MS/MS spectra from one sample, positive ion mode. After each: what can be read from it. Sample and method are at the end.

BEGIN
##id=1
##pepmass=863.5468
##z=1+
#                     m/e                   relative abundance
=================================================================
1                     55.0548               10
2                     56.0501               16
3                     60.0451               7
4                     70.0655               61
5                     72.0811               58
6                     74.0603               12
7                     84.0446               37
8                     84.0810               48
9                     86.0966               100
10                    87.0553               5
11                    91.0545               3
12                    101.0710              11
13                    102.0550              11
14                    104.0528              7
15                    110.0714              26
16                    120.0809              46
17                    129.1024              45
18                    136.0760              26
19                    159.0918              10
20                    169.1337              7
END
Low-mass fragments fit 129.1024 C6H13N2O+, 120.0809 C8H10N+, 110.0714 C5H8N3+, 86.0966 C5H12N+, 84.0810 C5H10N+, 84.0446 C4H6NO+, 72.0811 C4H10N+, 70.0655 C4H8N+. Often a marker: 120.0809 (phenylalanine immonium), 110.0714 (histidine immonium), 86.0966 (leucine or isoleucine immonium); isomers are possible. No formula scored well. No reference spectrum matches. Observed at 5.4 min.

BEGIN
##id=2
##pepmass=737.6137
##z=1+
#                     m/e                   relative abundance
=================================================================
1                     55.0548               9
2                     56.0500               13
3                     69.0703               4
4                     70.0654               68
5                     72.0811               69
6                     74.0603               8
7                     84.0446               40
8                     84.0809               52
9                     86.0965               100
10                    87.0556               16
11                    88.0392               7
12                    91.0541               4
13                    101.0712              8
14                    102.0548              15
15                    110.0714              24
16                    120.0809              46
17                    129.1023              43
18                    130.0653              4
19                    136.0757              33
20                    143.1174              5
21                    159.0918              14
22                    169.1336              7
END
Low-mass fragments fit 136.0757 C8H10NO+, 129.1023 C6H13N2O+, 120.0809 C8H10N+, 86.0965 C5H12N+, 84.0809 C5H10N+, 84.0446 C4H6NO+, 72.0811 C4H10N+, 70.0654 C4H8N+. Often a marker: 136.0757 (tyrosine immonium), 120.0809 (phenylalanine immonium), 86.0965 (leucine or isoleucine immonium); isomers are possible. No formula scored well. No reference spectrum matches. Observed at 5.2 min.

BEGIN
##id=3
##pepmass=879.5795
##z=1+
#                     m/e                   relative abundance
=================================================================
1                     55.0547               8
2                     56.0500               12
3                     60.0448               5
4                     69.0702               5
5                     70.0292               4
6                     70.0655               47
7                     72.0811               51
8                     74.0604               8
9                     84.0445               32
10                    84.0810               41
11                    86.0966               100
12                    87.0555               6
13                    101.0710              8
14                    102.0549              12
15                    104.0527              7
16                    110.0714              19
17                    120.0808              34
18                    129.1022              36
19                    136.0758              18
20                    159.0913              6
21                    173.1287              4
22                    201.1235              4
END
Low-mass fragments fit 129.1022 C6H13N2O+, 120.0808 C8H10N+, 110.0714 C5H8N3+, 86.0966 C5H12N+, 84.0810 C5H10N+, 84.0445 C4H6NO+, 72.0811 C4H10N+, 70.0655 C4H8N+. Often a marker: 120.0808 (phenylalanine immonium), 110.0714 (histidine immonium), 86.0966 (leucine or isoleucine immonium); isomers are possible. No formula scored well. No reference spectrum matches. Observed at 5.0 min.

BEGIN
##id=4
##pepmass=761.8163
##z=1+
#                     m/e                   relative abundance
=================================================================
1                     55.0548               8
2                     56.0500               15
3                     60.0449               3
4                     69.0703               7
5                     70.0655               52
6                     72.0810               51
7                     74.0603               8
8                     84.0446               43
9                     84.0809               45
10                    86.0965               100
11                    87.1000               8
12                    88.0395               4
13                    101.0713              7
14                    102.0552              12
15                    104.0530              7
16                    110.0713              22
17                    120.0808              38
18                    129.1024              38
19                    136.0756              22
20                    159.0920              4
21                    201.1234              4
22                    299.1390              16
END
Low-mass fragments fit 129.1024 C6H13N2O+, 120.0808 C8H10N+, 110.0713 C5H8N3+, 86.0965 C5H12N+, 84.0809 C5H10N+, 84.0446 C4H6NO+, 72.0810 C4H10N+, 70.0655 C4H8N+. Often a marker: 120.0808 (phenylalanine immonium), 110.0713 (histidine immonium), 84.0809 (lysine or pipecolate immonium); isomers are possible. No formula scored well. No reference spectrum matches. Observed at 5.0 min.

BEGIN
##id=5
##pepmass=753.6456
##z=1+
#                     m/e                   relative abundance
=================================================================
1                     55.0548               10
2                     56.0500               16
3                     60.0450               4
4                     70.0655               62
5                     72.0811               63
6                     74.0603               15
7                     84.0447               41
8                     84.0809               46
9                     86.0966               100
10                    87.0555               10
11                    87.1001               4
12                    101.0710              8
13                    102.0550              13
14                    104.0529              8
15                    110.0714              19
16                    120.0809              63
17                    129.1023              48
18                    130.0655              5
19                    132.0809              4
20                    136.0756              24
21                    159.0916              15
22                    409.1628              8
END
Low-mass fragments fit 129.1023 C6H13N2O+, 120.0809 C8H10N+, 110.0714 C5H8N3+, 86.0966 C5H12N+, 84.0809 C5H10N+, 84.0447 C4H6NO+, 72.0811 C4H10N+, 70.0655 C4H8N+. Often a marker: 120.0809 (phenylalanine immonium), 110.0714 (histidine immonium), 86.0966 (leucine or isoleucine immonium); isomers are possible. Formula candidates: C43H85N4O6+ 0.08. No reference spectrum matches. Observed at 5.1 min.

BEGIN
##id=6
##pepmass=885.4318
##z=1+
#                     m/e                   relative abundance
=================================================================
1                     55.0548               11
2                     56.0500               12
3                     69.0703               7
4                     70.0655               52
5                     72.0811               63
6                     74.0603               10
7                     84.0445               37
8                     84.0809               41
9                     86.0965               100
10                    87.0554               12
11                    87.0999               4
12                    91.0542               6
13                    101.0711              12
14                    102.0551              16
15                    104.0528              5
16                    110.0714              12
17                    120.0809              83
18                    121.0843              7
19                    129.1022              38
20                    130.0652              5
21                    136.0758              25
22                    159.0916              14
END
Low-mass fragments fit 136.0758 C8H10NO+, 129.1022 C6H13N2O+, 120.0809 C8H10N+, 86.0965 C5H12N+, 84.0809 C5H10N+, 84.0445 C4H6NO+, 72.0811 C4H10N+, 70.0655 C4H8N+. Often a marker: 136.0758 (tyrosine immonium), 120.0809 (phenylalanine immonium), 86.0965 (leucine or isoleucine immonium); isomers are possible. No formula scored well. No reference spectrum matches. Observed at 5.5 min.

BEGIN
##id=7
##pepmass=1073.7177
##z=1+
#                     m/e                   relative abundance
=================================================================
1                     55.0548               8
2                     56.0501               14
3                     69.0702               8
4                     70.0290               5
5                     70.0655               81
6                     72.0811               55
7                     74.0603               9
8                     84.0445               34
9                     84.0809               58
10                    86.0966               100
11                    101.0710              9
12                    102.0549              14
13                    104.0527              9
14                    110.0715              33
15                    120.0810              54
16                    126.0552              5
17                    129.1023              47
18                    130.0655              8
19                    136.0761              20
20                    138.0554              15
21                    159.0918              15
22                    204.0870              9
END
Low-mass fragments fit 129.1023 C6H13N2O+, 120.0810 C8H10N+, 110.0715 C5H8N3+, 86.0966 C5H12N+, 84.0809 C5H10N+, 84.0445 C4H6NO+, 72.0811 C4H10N+, 70.0655 C4H8N+. Often a marker: 120.0810 (phenylalanine immonium), 110.0715 (histidine immonium), 86.0966 (leucine or isoleucine immonium); isomers are possible. No formula scored well. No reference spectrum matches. Observed at 5.1 min.

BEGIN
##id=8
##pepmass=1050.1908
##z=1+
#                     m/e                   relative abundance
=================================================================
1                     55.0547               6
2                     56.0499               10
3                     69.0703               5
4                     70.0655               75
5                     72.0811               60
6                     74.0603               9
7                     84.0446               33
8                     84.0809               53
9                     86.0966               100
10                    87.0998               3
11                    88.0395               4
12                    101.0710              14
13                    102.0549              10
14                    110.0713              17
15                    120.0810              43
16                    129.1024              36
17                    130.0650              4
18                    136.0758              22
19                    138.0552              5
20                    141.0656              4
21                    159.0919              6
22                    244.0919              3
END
Low-mass fragments fit 136.0758 C8H10NO+, 129.1024 C6H13N2O+, 120.0810 C8H10N+, 86.0966 C5H12N+, 84.0809 C5H10N+, 84.0446 C4H6NO+, 72.0811 C4H10N+, 70.0655 C4H8N+. Often a marker: 136.0758 (tyrosine immonium), 120.0810 (phenylalanine immonium), 86.0966 (leucine or isoleucine immonium); isomers are possible. No formula scored well. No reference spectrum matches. Observed at 5.5 min.
